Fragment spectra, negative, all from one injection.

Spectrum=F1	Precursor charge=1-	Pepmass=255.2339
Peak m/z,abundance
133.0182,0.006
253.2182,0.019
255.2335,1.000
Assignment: Tentative composition C16H31O2-. This scan alone may not settle the call. Retention 7.5 min. Energy setting: 24.

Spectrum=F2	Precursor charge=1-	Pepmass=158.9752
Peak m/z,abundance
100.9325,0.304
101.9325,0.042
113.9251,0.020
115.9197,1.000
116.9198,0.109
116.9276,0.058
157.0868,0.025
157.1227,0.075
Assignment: Likely inorganic or metal-containing ion. Retention 7.5 min. Energy setting: 24.

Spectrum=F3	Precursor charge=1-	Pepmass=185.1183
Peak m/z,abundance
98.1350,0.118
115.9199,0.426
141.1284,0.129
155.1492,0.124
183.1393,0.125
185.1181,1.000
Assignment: Tentative composition C10H17O3-. This scan alone may not settle the call. The spectrum may be mixed. Retention 7.5 min. Energy setting: 24.

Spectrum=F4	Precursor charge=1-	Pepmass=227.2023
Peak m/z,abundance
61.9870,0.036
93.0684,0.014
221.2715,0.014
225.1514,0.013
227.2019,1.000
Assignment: Tentative composition C14H27O2-. This scan alone may not settle the call. Retention 7.5 min. Energy setting: 24.

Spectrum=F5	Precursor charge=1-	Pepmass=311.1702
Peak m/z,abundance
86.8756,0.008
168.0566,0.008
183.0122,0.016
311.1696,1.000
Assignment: Tentative composition C17H27O3S-. This scan alone may not settle the call. Retention 7.6 min. Energy setting: 24.
Assigned peaks: 183.0122 C8H7O3S- | 311.1696 precursor
Ranked candidates for C17H28O3S [M-H]-: C11-LAS, CCCCCCC(CCCC)c1ccc(S(=O)(=O)O)cc1 17% | 4-undecan-3-ylbenzenesulfonic acid, CCCCCCCCC(CC)c1ccc(S(=O)(=O)O)cc1 5% | not listed 78%

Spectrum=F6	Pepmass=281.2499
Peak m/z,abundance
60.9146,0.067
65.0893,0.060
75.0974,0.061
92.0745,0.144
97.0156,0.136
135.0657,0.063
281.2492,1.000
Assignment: Tentative composition C18H33O2-. Retention 7.6 min. Energy setting: 24.

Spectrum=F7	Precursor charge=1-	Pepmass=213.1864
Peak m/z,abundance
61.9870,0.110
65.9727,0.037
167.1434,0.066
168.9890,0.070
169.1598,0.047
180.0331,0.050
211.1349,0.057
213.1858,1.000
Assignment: Tentative composition C13H25O2-. This scan alone may not settle the call. Retention 7.6 min. Energy setting: 24.

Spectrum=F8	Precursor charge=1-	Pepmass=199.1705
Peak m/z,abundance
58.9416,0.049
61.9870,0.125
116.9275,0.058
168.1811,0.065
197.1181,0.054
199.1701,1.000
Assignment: Tentative composition C12H23O2-. This scan alone may not settle the call. Retention 7.6 min. Energy setting: 24.

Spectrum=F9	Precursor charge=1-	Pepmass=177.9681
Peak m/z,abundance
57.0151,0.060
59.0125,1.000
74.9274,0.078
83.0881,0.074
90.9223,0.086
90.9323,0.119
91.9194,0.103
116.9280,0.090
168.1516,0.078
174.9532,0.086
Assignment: Likely inorganic or metal-containing ion. This scan alone may not settle the call. Retention 7.6 min. Energy setting: 24.

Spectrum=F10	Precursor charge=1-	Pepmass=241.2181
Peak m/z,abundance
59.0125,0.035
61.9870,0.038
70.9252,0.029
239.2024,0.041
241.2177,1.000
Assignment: Tentative composition C15H29O2-. Retention 7.6 min. Energy setting: 24.

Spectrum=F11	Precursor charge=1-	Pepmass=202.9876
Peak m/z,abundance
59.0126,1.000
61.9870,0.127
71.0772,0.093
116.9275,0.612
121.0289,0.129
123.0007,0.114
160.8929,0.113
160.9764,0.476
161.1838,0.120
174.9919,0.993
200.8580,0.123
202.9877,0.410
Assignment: Mass differences fit CO to 174.9919, C2H2O to 160.9764. Retention 7.6 min. Energy setting: 24.

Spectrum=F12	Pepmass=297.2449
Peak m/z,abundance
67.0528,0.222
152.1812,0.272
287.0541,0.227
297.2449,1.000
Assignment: Tentative composition C18H33O3-. The spectrum may be mixed. Retention 7.6 min. Energy setting: 24.

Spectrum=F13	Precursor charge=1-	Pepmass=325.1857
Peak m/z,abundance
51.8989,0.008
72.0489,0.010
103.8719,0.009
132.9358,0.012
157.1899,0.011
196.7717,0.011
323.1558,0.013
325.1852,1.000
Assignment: Tentative composition C18H29O3S-. This scan alone may not settle the call. Retention 7.7 min. Energy setting: 24.

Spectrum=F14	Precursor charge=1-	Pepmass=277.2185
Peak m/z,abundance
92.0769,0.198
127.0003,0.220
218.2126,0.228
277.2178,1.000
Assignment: Tentative composition C18H29O2-. Retention 7.7 min. Energy setting: 24.

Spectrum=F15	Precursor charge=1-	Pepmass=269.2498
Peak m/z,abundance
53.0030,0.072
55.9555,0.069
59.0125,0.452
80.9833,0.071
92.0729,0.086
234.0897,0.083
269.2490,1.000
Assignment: Tentative composition C17H33O2-. The spectrum may be mixed. Retention 7.7 min. Energy setting: 24.

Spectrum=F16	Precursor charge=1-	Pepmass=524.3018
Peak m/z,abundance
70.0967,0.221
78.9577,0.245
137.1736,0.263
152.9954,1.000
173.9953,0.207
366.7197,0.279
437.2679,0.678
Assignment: A weak lead: LPS 18:0, C24H48NO9P, [M-H]-. Retention 7.7 min. Energy setting: 24.
Assigned peaks: 152.9954 C3H6O5P- | 437.2679 C21H42O7P- (loss of C3H5NO2)

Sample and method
Organism: Homo sapiens
MS platform: Thermo Q Exactive Orbitrap
Preparation in this study: Cells extracted with cold methanol (2e6 cells/mL), 30 min at -20C, clarified by centrifugation. Reversed-phase UPLC HSS T3, Q Exactive Orbitrap, top10 DDA, positive and negative modes; LipidSearch.
Material: cultured cells
Genotype: IFITM3 overexpression
Strain: THP1
Sample: group: THP1 Oe-IFITM3; chromatography: Reversed phase; ACQUITY UPLC HSS T3 (150 x 2.1mm,1.8um)
Data set: IFN-inducible phospholipid levels govern endosomal antiviral immunity
Accession: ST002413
